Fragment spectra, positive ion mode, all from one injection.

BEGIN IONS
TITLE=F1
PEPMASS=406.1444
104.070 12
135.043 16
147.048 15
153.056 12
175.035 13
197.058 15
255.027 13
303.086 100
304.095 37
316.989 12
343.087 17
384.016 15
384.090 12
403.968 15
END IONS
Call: Fragments with one fitting formula: 104.070 C4H10NO2+. Ranked ion formulas (unconfirmed): C19H24N3O5S+ 0.11. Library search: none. Elutes at 123 s.

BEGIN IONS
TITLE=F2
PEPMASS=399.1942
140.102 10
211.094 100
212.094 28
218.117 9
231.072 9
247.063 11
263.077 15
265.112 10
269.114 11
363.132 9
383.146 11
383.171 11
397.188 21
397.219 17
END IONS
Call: [2M+Na]+ of C9H16O4; best candidate, uncertain: Azelaic acid, O=C(O)CCCCCCCC(=O)O. Class: Fatty Acyls. This ion alone may not settle the call. Estimated probability 0.64. Elutes at 187 s.
Peak assignments: 383.171 C17H28NaO8+ loss of CH4; 211.094 C9H16NaO4+

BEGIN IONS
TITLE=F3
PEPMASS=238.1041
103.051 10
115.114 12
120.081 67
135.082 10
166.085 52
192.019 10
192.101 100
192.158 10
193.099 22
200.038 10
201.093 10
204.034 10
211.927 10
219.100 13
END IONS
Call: [M+H]+ of C12H15NO4; best candidate, uncertain: N-lactoyl-phenylalanine, CC(O)C(=O)NC(Cc1ccccc1)C(=O)O. Class: Carboxylic acids and derivatives. This scan alone may not settle the call. Estimated probability 0.57. Elutes at 168 s.
Peak assignments: 192.101 C11H14NO2+ loss of CH2O2; 166.085 C9H12NO2+ loss of C3H4O2; 135.082 C9H11O+; 120.081 C8H10N+
Possible structures for C12H15NO4 [M+H]+ (probability): 0.57 N-lactoyl-phenylalanine, CC(O)C(=O)NC(Cc1ccccc1)C(=O)O; 0.43 none of these

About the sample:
Source: Homo sapiens
Instrument: maXis
Time: Week 4
Clinical group: healthy
Material: skin swab, upper back
Method: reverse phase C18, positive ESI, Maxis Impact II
Study: Lululemon clothes study
